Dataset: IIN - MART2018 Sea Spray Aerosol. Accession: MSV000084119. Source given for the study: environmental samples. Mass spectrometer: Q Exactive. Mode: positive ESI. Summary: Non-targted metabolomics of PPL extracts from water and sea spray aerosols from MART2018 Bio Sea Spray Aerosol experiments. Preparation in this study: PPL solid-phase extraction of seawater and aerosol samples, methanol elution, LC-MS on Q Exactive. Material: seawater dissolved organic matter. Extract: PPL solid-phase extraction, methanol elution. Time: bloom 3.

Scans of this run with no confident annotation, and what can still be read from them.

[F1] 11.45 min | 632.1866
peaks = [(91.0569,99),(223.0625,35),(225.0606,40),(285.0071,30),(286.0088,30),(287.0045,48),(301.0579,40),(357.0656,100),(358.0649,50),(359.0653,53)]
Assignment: Formula: undetermined. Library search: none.

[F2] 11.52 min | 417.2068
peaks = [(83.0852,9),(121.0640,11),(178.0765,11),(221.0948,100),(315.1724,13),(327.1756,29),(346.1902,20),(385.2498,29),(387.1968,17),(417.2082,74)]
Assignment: Losses from the precursor: CH2O to 387.1968. Ranked ion formulas (unconfirmed): C24H33O4S+ (82% of fragment height). If C24H33O4S+: assigned ions: 387.1968 C23H31O3S+, 327.1756 C21H27OS+, 315.1724 C23H23O+, 221.0948 C16H13O+, 121.0640 C8H9O+, 83.0852 C6H11+. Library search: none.

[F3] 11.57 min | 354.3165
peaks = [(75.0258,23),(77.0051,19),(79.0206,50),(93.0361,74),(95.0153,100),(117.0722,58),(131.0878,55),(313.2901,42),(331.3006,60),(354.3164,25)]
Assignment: Formula: undetermined. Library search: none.
